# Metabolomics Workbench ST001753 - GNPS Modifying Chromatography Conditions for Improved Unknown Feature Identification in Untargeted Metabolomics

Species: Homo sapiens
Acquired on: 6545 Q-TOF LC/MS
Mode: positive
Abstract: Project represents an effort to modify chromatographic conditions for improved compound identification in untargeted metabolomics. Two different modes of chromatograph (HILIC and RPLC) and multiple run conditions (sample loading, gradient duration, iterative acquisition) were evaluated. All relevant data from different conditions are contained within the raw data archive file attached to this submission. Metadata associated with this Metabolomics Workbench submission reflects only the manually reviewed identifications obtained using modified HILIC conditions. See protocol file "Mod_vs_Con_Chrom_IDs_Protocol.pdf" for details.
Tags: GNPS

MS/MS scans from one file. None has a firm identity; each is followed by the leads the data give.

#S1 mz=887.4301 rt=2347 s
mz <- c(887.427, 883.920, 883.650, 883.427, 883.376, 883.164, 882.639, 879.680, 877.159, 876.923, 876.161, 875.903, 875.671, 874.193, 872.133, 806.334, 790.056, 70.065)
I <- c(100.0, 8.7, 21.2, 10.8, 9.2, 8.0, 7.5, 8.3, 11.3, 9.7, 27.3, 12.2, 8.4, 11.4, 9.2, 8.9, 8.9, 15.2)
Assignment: By mass alone: 70.065 C4H8N+.

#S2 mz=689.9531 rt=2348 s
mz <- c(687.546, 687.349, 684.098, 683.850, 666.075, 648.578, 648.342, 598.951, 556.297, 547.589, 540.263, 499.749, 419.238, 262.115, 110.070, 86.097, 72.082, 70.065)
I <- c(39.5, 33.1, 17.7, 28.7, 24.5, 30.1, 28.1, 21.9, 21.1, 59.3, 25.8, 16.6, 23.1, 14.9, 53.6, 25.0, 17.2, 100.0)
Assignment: By mass alone: 86.097 C5H12N+, 72.082 C4H10N+, 70.065 C4H8N+.

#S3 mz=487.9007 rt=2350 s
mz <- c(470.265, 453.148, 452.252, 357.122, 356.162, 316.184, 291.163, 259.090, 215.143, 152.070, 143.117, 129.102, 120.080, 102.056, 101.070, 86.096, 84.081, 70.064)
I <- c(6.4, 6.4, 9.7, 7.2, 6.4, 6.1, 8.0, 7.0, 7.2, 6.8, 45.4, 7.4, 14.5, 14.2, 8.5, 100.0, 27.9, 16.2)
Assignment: By mass alone: 102.056 C4H8NO2+, 101.070 C4H9N2O+, 86.096 C5H12N+, 84.081 C5H10N+, 70.064 C4H8N+.

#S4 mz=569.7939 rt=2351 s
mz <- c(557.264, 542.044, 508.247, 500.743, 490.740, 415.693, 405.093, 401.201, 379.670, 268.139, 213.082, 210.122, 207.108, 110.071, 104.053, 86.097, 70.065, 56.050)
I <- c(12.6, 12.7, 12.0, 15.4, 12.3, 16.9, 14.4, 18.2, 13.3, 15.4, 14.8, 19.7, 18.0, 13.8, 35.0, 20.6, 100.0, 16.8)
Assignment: By mass alone: 86.097 C5H12N+, 70.065 C4H8N+, 56.050 C3H6N+.

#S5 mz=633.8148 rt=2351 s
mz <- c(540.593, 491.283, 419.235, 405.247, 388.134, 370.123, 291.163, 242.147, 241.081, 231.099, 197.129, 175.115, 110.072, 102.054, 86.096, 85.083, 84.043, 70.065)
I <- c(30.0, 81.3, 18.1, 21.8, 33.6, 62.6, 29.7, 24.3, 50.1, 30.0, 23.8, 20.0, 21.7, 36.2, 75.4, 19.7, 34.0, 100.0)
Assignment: By mass alone: 102.054 C4H8NO2+, 86.096 C5H12N+, 70.065 C4H8N+.

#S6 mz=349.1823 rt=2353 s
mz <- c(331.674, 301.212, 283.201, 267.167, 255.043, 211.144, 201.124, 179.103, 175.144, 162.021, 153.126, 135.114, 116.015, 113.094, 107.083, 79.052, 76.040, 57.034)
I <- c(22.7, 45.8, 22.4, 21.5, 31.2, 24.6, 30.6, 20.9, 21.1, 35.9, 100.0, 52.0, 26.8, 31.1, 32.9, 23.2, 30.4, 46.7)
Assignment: By mass alone: 76.040 C2H6NO2+, 57.034 C3H5O+.

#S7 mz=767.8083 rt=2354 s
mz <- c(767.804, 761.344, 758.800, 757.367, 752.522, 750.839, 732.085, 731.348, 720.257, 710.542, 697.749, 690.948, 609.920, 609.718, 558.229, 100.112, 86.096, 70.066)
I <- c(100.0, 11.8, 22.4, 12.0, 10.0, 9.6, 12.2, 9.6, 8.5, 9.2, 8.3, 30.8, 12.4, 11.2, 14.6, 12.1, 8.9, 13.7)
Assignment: By mass alone: 100.112 C6H14N+, 86.096 C5H12N+, 70.066 C4H8N+.

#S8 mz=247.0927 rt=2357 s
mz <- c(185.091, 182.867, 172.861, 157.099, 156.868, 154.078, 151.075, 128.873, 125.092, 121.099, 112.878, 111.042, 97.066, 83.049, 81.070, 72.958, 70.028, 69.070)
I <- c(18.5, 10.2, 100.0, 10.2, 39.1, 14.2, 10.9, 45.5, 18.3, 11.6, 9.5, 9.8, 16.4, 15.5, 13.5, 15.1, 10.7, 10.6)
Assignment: By mass alone: 81.070 C6H9+, 70.028 C3H4NO+, 69.070 C5H9+.

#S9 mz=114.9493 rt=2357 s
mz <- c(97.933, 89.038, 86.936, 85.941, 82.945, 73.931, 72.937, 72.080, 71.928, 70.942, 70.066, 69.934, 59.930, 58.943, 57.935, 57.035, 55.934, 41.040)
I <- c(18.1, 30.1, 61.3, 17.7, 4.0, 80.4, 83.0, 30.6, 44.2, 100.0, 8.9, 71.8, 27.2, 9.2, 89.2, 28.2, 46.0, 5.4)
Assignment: Reads as inorganic or metal-containing ion. Estimated probability 0.80.

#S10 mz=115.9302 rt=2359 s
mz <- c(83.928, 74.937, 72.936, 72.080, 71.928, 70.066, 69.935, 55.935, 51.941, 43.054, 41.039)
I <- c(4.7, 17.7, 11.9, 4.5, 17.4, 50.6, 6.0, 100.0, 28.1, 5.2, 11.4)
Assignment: Reads as inorganic or metal-containing ion. Estimated probability 0.80.

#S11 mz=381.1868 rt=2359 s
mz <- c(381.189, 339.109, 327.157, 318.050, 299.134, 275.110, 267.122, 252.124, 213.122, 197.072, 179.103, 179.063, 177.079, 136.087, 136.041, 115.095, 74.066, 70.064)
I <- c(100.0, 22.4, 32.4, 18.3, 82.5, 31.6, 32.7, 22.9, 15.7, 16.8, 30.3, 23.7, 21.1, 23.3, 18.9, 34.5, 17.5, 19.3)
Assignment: By mass alone: 70.064 C4H8N+.

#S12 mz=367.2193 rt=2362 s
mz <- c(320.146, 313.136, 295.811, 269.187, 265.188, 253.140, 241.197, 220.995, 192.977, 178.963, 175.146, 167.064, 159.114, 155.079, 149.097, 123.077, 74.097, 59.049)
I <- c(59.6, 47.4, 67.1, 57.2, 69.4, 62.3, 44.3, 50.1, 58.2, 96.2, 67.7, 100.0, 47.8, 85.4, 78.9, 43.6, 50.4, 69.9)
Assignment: By mass alone: 74.097 C4H12N+, 59.049 C3H7O+.

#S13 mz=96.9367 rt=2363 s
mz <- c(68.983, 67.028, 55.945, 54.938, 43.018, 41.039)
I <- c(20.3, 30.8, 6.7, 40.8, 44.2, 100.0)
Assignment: Unknown.

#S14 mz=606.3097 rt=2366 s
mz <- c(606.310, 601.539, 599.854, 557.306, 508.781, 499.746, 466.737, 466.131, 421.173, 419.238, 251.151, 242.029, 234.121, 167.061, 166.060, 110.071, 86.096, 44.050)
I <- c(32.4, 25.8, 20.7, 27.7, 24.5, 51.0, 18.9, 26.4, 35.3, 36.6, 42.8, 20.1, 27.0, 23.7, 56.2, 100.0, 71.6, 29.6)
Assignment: By mass alone: 86.096 C5H12N+, 44.050 C2H6N+.

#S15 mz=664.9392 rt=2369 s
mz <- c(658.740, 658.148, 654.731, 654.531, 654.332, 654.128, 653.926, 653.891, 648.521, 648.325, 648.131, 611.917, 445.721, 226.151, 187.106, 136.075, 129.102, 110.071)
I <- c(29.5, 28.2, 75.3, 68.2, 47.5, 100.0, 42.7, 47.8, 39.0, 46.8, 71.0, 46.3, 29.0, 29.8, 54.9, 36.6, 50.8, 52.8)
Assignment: Unknown.

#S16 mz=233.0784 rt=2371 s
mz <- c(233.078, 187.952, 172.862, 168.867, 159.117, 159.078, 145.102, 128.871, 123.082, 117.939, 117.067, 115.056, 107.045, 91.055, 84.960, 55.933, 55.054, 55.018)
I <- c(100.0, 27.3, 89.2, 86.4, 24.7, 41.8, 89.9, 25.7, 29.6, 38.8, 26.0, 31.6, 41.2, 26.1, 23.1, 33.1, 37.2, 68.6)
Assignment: Best ion formula, uncertain: C11H14NaO4+. Much of the strong signal is not assigned to this ion.

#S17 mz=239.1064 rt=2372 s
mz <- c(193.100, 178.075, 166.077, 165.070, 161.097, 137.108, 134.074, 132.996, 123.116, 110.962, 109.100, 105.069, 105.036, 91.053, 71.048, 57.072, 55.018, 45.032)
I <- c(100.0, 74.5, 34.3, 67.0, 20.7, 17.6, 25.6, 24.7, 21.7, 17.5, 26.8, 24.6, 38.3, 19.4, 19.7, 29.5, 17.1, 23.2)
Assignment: [M+H]+ of C16H14O2; probably Cicloprofen, CC(C(=O)O)c1ccc2c(c1)Cc1ccccc1-2 or a near isomer.

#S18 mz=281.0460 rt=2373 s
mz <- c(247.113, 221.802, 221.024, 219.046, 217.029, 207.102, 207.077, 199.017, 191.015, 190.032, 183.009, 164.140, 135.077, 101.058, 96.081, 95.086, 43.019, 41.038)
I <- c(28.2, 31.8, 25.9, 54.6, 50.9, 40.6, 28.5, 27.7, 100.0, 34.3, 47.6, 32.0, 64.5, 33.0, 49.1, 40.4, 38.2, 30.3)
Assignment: Neutral losses: C2H4O2 to 221.024, CH2O2 + H2O to 217.029. By mass alone: 95.086 C7H11+, 41.038 C3H5+.

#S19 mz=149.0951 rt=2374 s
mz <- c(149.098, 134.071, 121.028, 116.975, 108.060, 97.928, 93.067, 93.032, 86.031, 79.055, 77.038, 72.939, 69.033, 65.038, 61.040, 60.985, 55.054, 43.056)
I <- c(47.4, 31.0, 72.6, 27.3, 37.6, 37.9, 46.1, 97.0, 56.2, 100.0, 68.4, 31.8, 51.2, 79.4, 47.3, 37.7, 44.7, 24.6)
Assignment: Best ion formula, uncertain: C10H13O+.

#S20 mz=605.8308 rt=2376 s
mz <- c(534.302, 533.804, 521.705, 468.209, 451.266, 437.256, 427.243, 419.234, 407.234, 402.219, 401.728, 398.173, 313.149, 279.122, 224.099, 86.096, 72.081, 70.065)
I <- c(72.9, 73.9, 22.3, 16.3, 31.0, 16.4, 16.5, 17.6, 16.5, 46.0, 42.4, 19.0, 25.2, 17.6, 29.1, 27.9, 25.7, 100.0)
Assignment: By mass alone: 86.096 C5H12N+, 72.081 C4H10N+, 70.065 C4H8N+.

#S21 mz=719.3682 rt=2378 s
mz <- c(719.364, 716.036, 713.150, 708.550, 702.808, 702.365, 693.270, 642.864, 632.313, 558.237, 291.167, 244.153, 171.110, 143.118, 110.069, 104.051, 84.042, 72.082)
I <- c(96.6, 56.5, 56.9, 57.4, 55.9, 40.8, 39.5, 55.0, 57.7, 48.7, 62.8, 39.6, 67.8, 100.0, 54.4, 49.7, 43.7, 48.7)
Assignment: By mass alone: 72.082 C4H10N+.

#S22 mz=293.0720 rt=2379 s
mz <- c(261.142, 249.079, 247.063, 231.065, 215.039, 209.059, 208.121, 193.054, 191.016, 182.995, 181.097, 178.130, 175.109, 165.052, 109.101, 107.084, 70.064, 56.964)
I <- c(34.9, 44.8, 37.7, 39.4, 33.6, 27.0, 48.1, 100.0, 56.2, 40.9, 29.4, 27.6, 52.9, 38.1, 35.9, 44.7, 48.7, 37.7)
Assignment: Candidate ion formulas, none certain: C12H13N4O3S+ (72% of fragment height). By mass alone: 70.064 C4H8N+.

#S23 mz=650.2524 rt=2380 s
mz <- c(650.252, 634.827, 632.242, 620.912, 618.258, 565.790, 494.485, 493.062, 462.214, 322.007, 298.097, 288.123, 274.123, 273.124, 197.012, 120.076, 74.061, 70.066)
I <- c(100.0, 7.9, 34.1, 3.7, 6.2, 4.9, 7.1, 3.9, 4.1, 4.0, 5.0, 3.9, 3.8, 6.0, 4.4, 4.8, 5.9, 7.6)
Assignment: Neutral losses: H2O to 632.242. By mass alone: 74.061 C3H8NO+, 70.066 C4H8N+.

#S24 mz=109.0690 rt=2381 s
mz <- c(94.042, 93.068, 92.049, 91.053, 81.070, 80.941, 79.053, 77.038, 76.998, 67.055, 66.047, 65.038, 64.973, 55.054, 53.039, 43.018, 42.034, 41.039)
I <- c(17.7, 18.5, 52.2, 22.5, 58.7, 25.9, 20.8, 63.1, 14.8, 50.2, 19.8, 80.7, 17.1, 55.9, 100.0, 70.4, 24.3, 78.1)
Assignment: Unassigned.

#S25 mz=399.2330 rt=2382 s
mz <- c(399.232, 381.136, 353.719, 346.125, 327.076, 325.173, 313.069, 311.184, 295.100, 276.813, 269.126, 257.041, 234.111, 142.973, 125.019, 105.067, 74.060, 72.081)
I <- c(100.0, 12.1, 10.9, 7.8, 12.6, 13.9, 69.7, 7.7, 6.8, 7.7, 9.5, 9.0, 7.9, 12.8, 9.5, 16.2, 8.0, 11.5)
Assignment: By mass alone: 74.060 C3H8NO+, 72.081 C4H10N+.
